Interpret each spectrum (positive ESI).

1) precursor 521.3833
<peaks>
55.0186|4 [C3H3O+]
55.0551|20 [C4H7+]
57.0707|30 [C4H9+]
67.0550|30 [C5H7+]
69.0706|16 [C5H9+]
71.0863|17 [C5H11+]
79.0549|26 [C6H7+]
81.0342|6 [C5H5O+]
81.0705|34 [C6H9+]
83.0498|5 [C5H7O+]
83.0861|18 [C6H11+]
85.1017|11 [C6H13+]
91.0546|13 [C7H7+]
93.0704|38 [C7H9+]
95.0496|11 [C6H7O+]
95.0860|50 [C7H11+]
97.0653|3
97.1016|8 [C7H13+]
105.0704|10 [C8H9+]
107.0496|10 [C7H7O+]
107.0859|21 [C8H11+]
109.1013|12 [C8H13+]
117.0701|9 [C9H9+]
119.0857|12 [C9H11+]
121.0647|6 [C8H9O+]
121.1015|11 [C9H13+]
133.1012|4
135.1169|40 [C10H15+]
145.1010|21 [C11H13+]
163.1117|49 [C11H15O+]
181.1221|13 [C11H17O2+]
209.1176|3
211.1328|3
227.1276|100 [C12H19O4+]
239.2363|4
521.3833|77 [C31H53O6+ precursor]
</peaks>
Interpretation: Ion formula probably C31H53O6+. Collision energy 27.5.

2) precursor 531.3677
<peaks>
55.0551|23 [C4H7+]
57.0343|9 [C3H5O+]
67.0550|78 [C5H7+]
69.0706|22 [C5H9+]
79.0548|100 [C6H7+]
81.0341|8 [C5H5O+]
81.0705|68 [C6H9+]
83.0497|10 [C5H7O+]
83.0860|13 [C6H11+]
91.0547|67 [C7H7+]
93.0704|94 [C7H9+]
95.0495|25 [C6H7O+]
95.0860|48 [C7H11+]
105.0702|46 [C8H9+]
107.0858|25 [C8H11+]
109.1015|15 [C8H13+]
117.0702|14 [C9H9+]
119.0857|28 [C9H11+]
121.1013|25 [C9H13+]
129.0698|12 [C10H9+]
131.0856|16 [C10H11+]
133.1010|24 [C10H13+]
135.1169|16 [C10H15+]
143.0851|13 [C11H11+]
145.1012|20 [C11H13+]
147.1165|38 [C11H15+]
159.1169|13 [C12H15+]
161.1324|13 [C12H17+]
171.1165|24 [C13H15+]
189.1272|9 [C13H17O+]
207.1380|19 [C13H19O2+]
215.1798|12 [C16H23+]
233.1898|8 [C16H25O+]
281.1749|33 [C16H25O4+]
307.2263|52 [C19H31O3+]
513.3576|63 [C32H49O5+ (loss of H2O)]
</peaks>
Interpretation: Ion C32H51O6+, likely [M+H]+ of C32H50O6; structure open. Collision energy 27.5.

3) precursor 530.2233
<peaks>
53.0394|3
55.0550|2
67.0549|16 [C5H7+]
69.0342|4
70.0659|2
79.0548|2
81.0341|11 [C5H5O+]
81.0704|9 [C6H9+]
85.0289|3
86.0970|3
91.0546|2
93.0704|5 [C7H9+]
95.0496|5 [C6H7O+]
95.0860|6 [C7H11+]
97.0290|5 [C5H5O2+]
99.0443|2
107.0855|3
109.0287|15 [C6H5O2+]
109.1015|39 [C8H13+]
119.0857|3
127.0391|5 [C6H7O3+]
137.0960|100 [C9H13O+]
155.1062|5 [C9H15O2+]
165.0910|100 [C10H13O2+]
183.1019|8 [C10H15O3+]
201.1122|8 [C10H17O4+]
291.1222|10 [C16H19O5+]
309.1329|30 [C16H21O6+]
327.1431|6
</peaks>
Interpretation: Ion formula probably C24H36NO12+. Collision energy 27.5.

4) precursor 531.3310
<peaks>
55.0550|40 [C4H7+]
67.0549|87 [C5H7+]
69.0706|53 [C5H9+]
79.0548|86 [C6H7+]
81.0340|12 [C5H5O+]
81.0704|87 [C6H9+]
83.0861|26 [C6H11+]
91.0546|66 [C7H7+]
93.0703|89 [C7H9+]
95.0496|21 [C6H7O+]
95.0860|43 [C7H11+]
97.0650|13 [C6H9O+]
97.1015|18 [C7H13+]
105.0701|56 [C8H9+]
107.0493|12 [C7H7O+]
107.0858|43 [C8H11+]
109.1014|22 [C8H13+]
117.0701|22 [C9H9+]
119.0856|35 [C9H11+]
121.1013|48 [C9H13+]
125.0961|16 [C8H13O+]
129.0698|14 [C10H9+]
131.0855|34 [C10H11+]
133.1011|46 [C10H13+]
135.1166|16 [C10H15+]
143.0854|15 [C11H11+]
145.1010|21 [C11H13+]
147.1167|14 [C11H15+]
149.0958|12 [C10H13O+]
149.1323|12 [C11H17+]
159.1168|15 [C12H15+]
161.0958|16 [C11H13O+]
291.1948|30
439.2832|14
513.3167|30
531.3301|100 [C31H47O7+ precursor]
</peaks>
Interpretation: Ion formula probably C31H47O7+. Collision energy 27.5.

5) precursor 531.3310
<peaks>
55.0550|40 [C4H7+]
67.0549|87 [C5H7+]
69.0706|53 [C5H9+]
79.0548|86 [C6H7+]
81.0340|12 [C5H5O+]
81.0704|87 [C6H9+]
83.0861|26 [C6H11+]
91.0546|66 [C7H7+]
93.0703|89 [C7H9+]
95.0496|21 [C6H7O+]
95.0860|43 [C7H11+]
97.0650|13 [C6H9O+]
97.1015|18 [C7H13+]
105.0701|56 [C8H9+]
107.0493|12 [C7H7O+]
107.0858|43 [C8H11+]
109.1014|22 [C8H13+]
117.0701|22 [C9H9+]
119.0856|35 [C9H11+]
121.1013|48 [C9H13+]
125.0961|16 [C8H13O+]
129.0698|14 [C10H9+]
131.0855|34 [C10H11+]
133.1011|46 [C10H13+]
135.1166|16 [C10H15+]
143.0854|15 [C11H11+]
145.1010|21 [C11H13+]
147.1167|14 [C11H15+]
149.0958|12 [C10H13O+]
149.1323|12 [C11H17+]
159.1168|15 [C12H15+]
161.0958|16 [C11H13O+]
291.1948|30
439.2832|14
513.3167|30
531.3301|100 [C31H47O7+ precursor]
</peaks>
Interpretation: Ion formula probably C31H47O7+. Collision energy 27.5.

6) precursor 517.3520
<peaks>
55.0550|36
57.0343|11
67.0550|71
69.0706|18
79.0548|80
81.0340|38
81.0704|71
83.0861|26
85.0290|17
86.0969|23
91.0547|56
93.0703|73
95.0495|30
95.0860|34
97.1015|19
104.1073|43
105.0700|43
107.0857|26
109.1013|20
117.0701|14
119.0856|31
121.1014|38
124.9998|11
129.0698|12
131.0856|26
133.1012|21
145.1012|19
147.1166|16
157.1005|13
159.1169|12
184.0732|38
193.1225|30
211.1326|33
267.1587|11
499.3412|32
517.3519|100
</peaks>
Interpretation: Small ions: 159.1169 C12H15+, 147.1166 C11H15+, 145.1012 C11H13+, 133.1012 C10H13+, 131.0856 C10H11+, 129.0698 C10H9+, 121.1014 C9H13+, 119.0856 C9H11+, 117.0701 C9H9+, 109.1013 C8H13+, 107.0857 C8H11+, 105.0700 C8H9+, 104.1073 C5H14NO+, 97.1015 C7H13+, 95.0860 C7H11+, 95.0495 C6H7O+, 93.0703 C7H9+, 91.0547 C7H7+, 86.0969 C5H12N+, 85.0290 C4H5O2+, 83.0861 C6H11+, 81.0704 C6H9+, 81.0340 C5H5O+, 79.0548 C6H7+. No confident formula. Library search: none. Collision energy 27.5.

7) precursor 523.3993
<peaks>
55.0551|32 [C4H7+]
57.0341|10 [C3H5O+]
57.0707|49 [C4H9+]
67.0550|45 [C5H7+]
69.0706|31 [C5H9+]
70.0691|22
71.0498|10 [C4H7O+]
71.0863|42 [C5H11+]
79.0549|33 [C6H7+]
81.0341|53 [C5H5O+]
81.0704|59 [C6H9+]
83.0496|15 [C5H7O+]
83.0861|40 [C6H11+]
85.0290|20 [C4H5O2+]
85.1017|19 [C6H13+]
91.0549|38 [C7H7+]
93.0704|28 [C7H9+]
95.0497|20 [C6H7O+]
95.0861|39 [C7H11+]
97.1014|17 [C7H13+]
105.0703|30 [C8H9+]
109.1012|17 [C8H13+]
119.0855|19 [C9H11+]
121.1011|14 [C9H13+]
129.0700|10 [C10H9+]
131.0855|15 [C10H11+]
133.1010|12 [C10H13+]
147.1168|15 [C11H15+]
175.1124|21 [C12H15O+]
193.1224|65 [C12H17O2+]
211.1329|59 [C12H19O3+]
239.2361|10
267.1597|29 [C15H23O4+]
313.2731|18
505.3870|17
523.3996|100 [C31H55O6+ precursor]
</peaks>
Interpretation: Ion formula probably C31H55O6+. Collision energy 27.5.

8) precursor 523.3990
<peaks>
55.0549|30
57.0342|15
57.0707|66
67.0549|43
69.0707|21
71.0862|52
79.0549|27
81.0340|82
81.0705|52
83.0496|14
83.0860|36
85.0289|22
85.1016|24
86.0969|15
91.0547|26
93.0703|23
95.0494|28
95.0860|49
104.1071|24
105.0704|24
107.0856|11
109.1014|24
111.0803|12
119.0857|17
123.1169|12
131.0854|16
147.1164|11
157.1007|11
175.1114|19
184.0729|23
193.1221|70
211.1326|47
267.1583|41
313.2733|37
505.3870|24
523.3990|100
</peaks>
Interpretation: Small ions: 131.0854 C10H11+, 123.1169 C9H15+, 119.0857 C9H11+, 111.0803 C7H11O+, 109.1014 C8H13+, 107.0856 C8H11+, 105.0704 C8H9+, 104.1071 C5H14NO+, 95.0860 C7H11+, 95.0494 C6H7O+, 93.0703 C7H9+, 91.0547 C7H7+, 86.0969 C5H12N+, 85.1016 C6H13+, 85.0289 C4H5O2+, 83.0860 C6H11+, 83.0496 C5H7O+, 81.0705 C6H9+, 81.0340 C5H5O+. No confident formula. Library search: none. Collision energy 27.5.

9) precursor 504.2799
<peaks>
55.0550|3
69.0342|3
71.0863|5 [C5H11+]
85.0290|4
86.0606|4
96.0811|2
97.0289|2
98.0968|3
99.0807|2
101.0601|4
111.0444|4
116.1072|14 [C6H14NO+]
129.0546|3
143.1063|2
147.0649|3
154.1587|3
166.1587|2
196.1696|7 [C12H22NO+]
214.1800|100 [C12H24NO2+]
244.1543|5 [C12H22NO4+]
342.2271|7 [C18H32NO5+ (loss of C6H10O5)]
376.2326|15 [C18H34NO7+ (loss of C6H8O3)]
504.2829|3 [C24H42NO10+ precursor]
</peaks>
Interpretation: Ion formula probably C24H42NO10+. Collision energy 27.5.

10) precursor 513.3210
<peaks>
55.0551|12 [C4H7+]
67.0550|22 [C5H7+]
69.0706|27 [C5H9+]
79.0549|25 [C6H7+]
81.0340|15 [C5H5O+]
81.0705|24 [C6H9+]
91.0546|17 [C7H7+]
93.0703|18 [C7H9+]
95.0494|9 [C6H7O+]
95.0860|16 [C7H11+]
97.0649|8 [C6H9O+]
105.0700|19 [C8H9+]
107.0854|8 [C8H11+]
109.1011|7 [C8H13+]
117.0700|13 [C9H9+]
119.0857|15 [C9H11+]
129.0696|10 [C10H9+]
131.0855|15 [C10H11+]
133.1016|10 [C10H13+]
135.0800|6 [C9H11O+]
143.0698|7 [C7H11O3+]
143.0859|11 [C11H11+]
145.1012|13 [C11H13+]
155.0850|9 [C12H11+]
157.1014|14 [C12H13+]
159.1164|7 [C12H15+]
169.1015|12 [C13H13+]
171.1168|11 [C13H15+]
181.1005|6 [C14H13+]
183.1165|10 [C14H15+]
185.1316|8
195.1169|7 [C15H15+]
197.1320|6 [C15H17+]
421.2722|6
495.3081|13
513.3189|100 [C31H45O6+ precursor]
</peaks>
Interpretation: Ion formula probably C31H45O6+. Collision energy 27.5.

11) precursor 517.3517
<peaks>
53.0395|7 [C4H5+]
55.0550|28 [C4H7+]
57.0342|9 [C3H5O+]
67.0549|57 [C5H7+]
69.0706|11 [C5H9+]
79.0548|85 [C6H7+]
81.0341|46 [C5H5O+]
81.0704|51 [C6H9+]
83.0497|9 [C5H7O+]
83.0861|24 [C6H11+]
85.0289|23 [C4H5O2+]
91.0547|55 [C7H7+]
93.0703|76 [C7H9+]
95.0496|32 [C6H7O+]
95.0860|24 [C7H11+]
105.0702|36 [C8H9+]
107.0858|22 [C8H11+]
109.1013|12 [C8H13+]
111.0806|10 [C7H11O+]
117.0698|9 [C9H9+]
119.0856|27 [C9H11+]
121.1013|49 [C9H13+]
129.0699|12 [C10H9+]
131.0855|18 [C10H11+]
133.1009|19 [C10H13+]
135.1163|7 [C10H15+]
145.1009|11 [C11H13+]
147.1165|15 [C11H15+]
149.0959|7 [C10H13O+]
157.1009|13 [C12H13+]
159.1168|8 [C12H15+]
175.1120|11 [C12H15O+]
193.1221|48 [C12H17O2+]
211.1326|46 [C12H19O3+]
499.3420|16 [C31H47O5+ (loss of H2O)]
517.3522|100 [C31H49O6+ precursor]
</peaks>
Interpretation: Ion formula probably C31H49O6+. Collision energy 27.5.

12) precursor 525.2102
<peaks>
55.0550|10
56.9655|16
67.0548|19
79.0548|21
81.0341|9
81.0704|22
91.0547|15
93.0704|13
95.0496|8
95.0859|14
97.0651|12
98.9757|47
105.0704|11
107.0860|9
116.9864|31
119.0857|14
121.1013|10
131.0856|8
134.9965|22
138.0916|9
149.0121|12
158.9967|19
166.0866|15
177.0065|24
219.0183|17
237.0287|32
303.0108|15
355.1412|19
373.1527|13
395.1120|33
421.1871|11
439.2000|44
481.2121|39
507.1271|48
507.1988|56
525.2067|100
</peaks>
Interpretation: Small ions: 166.0866 C9H12NO2+, 138.0916 C8H12NO+, 131.0856 C10H11+, 121.1013 C9H13+, 119.0857 C9H11+, 107.0860 C8H11+, 105.0704 C8H9+, 97.0651 C6H9O+, 95.0859 C7H11+, 95.0496 C6H7O+, 93.0704 C7H9+, 91.0547 C7H7+, 81.0704 C6H9+, 81.0341 C5H5O+, 79.0548 C6H7+, 67.0548 C5H7+. No confident formula. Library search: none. Collision energy 27.5.

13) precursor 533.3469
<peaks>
55.0550|61 [C4H7+]
67.0549|87 [C5H7+]
69.0705|27 [C5H9+]
79.0548|71 [C6H7+]
81.0704|80 [C6H9+]
83.0497|23 [C5H7O+]
83.0861|32 [C6H11+]
91.0546|66 [C7H7+]
93.0703|73 [C7H9+]
95.0494|22 [C6H7O+]
95.0859|55 [C7H11+]
97.1015|44 [C7H13+]
105.0701|56 [C8H9+]
107.0858|54 [C8H11+]
109.1013|22 [C8H13+]
117.0701|29 [C9H9+]
119.0857|41 [C9H11+]
121.1012|27 [C9H13+]
125.0960|30 [C8H13O+]
129.0698|17 [C10H9+]
131.0854|46 [C10H11+]
133.1011|37 [C10H13+]
135.1166|28 [C10H15+]
143.0856|19 [C11H11+]
145.1010|35 [C11H13+]
147.1167|21 [C11H15+]
159.1169|23 [C12H15+]
163.1119|16 [C11H15O+]
171.1169|20 [C13H15+]
189.1120|21 [C9H17O4+]
227.1272|41 [C12H19O4+]
271.2060|20 [C19H27O+]
423.2890|19 [C28H39O3+ (loss of C3H10O4)]
497.3257|21 [C31H45O5+ (loss of 2 H2O)]
515.3362|100 [C31H47O6+ (loss of H2O)]
533.3469|56 [C31H49O7+ precursor]
</peaks>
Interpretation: Ion formula probably C31H49O7+. Collision energy 27.5.

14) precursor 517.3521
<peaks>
55.0551|19 [C4H7+]
57.0343|17 [C3H5O+]
67.0550|88 [C5H7+]
69.0706|27 [C5H9+]
79.0549|63 [C6H7+]
81.0341|33 [C5H5O+]
81.0705|75 [C6H9+]
83.0860|14 [C6H11+]
91.0547|100 [C7H7+]
93.0704|71 [C7H9+]
95.0493|13 [C6H7O+]
95.0860|52 [C7H11+]
105.0702|43 [C8H9+]
107.0497|15 [C7H7O+]
107.0858|35 [C8H11+]
109.1016|27 [C8H13+]
117.0702|31 [C9H9+]
119.0857|76 [C9H11+]
121.1014|30 [C9H13+]
129.0700|19 [C10H9+]
131.0855|28 [C10H11+]
133.1013|24 [C10H13+]
135.0804|25 [C9H11O+]
135.1168|18 [C10H15+]
137.0962|17 [C9H13O+]
145.1013|22 [C11H13+]
147.0805|29 [C10H11O+]
147.1166|13 [C11H15+]
159.1170|16 [C12H15+]
165.0907|19 [C10H13O2+]
239.1277|40 [C13H19O4+]
261.2213|20 [C18H29O+]
335.2576|30 [C21H35O3+ (loss of C10H14O3)]
407.2911|15
499.3399|49
517.3506|55 [C31H49O6+ precursor]
</peaks>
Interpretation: Ion formula probably C31H49O6+. Collision energy 27.5.

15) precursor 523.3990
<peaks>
55.0550|17 [C4H7+]
57.0343|7 [C3H5O+]
57.0707|47 [C4H9+]
67.0549|30 [C5H7+]
69.0706|14 [C5H9+]
71.0862|33 [C5H11+]
79.0548|16 [C6H7+]
81.0340|40 [C5H5O+]
81.0704|39 [C6H9+]
83.0498|10 [C5H7O+]
83.0861|29 [C6H11+]
85.0289|25 [C4H5O2+]
85.1017|18 [C6H13+]
91.0547|23 [C7H7+]
93.0703|10 [C7H9+]
95.0495|19 [C6H7O+]
95.0859|35 [C7H11+]
97.1016|11 [C7H13+]
105.0701|16 [C8H9+]
107.0858|6 [C8H11+]
109.1014|16 [C8H13+]
111.0806|7 [C7H11O+]
119.0855|14 [C9H11+]
121.1012|7 [C9H13+]
129.0699|9 [C10H9+]
131.0854|8 [C10H11+]
133.1010|7 [C10H13+]
147.1166|9 [C11H15+]
157.1008|9 [C12H13+]
175.1115|12 [C12H15O+]
193.1221|48 [C12H17O2+]
211.1326|46 [C12H19O3+]
239.2368|7 [C16H31O+]
267.1591|7 [C15H23O4+]
313.2733|8 [C19H37O3+]
523.3988|100 [C31H55O6+ precursor]
</peaks>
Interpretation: Ion formula probably C31H55O6+. Collision energy 27.5.

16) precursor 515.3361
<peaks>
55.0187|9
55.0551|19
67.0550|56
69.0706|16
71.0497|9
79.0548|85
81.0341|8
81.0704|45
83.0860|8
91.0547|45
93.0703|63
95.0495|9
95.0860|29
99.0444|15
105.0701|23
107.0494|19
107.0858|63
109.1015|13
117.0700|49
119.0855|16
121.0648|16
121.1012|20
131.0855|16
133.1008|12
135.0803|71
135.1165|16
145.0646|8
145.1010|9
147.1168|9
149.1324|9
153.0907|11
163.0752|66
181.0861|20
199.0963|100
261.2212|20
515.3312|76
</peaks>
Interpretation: Tentative formulas, best first: C31H47O6+ (87% of fragment height). Assuming C31H47O6+: assigned ions: 261.2212 C18H29O+, 199.0963 C10H15O4+, 181.0861 C10H13O3+, 163.0752 C10H11O2+, 153.0907 C9H13O2+, 149.1324 C11H17+, 147.1168 C11H15+, 145.1010 C11H13+, 145.0646 C10H9O+, 135.1165 C10H15+, 135.0803 C9H11O+, 133.1008 C10H13+, 131.0855 C10H11+, 121.1012 C9H13+, 121.0648 C8H9O+, 119.0855 C9H11+, 117.0700 C9H9+, 109.1015 C8H13+, 107.0858 C8H11+, 107.0494 C7H7O+, 105.0701 C8H9+, 99.0444 C5H7O2+, 95.0860 C7H11+, 95.0495 C6H7O+, 93.0703 C7H9+, 91.0547 C7H7+, 83.0860 C6H11+, 81.0704 C6H9+, 81.0341 C5H5O+, 79.0548 C6H7+, 71.0497 C4H7O+, 69.0706 C5H9+, 67.0550 C5H7+, 55.0551 C4H7+, 55.0187 C3H3O+. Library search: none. Collision energy 27.5.

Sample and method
Species named by the depositors: Oenanthe javanica
Instrument: Q Exactive
Dataset: Reference metabolome of Oenanthe javanica, several tissues, redundant spectra removed
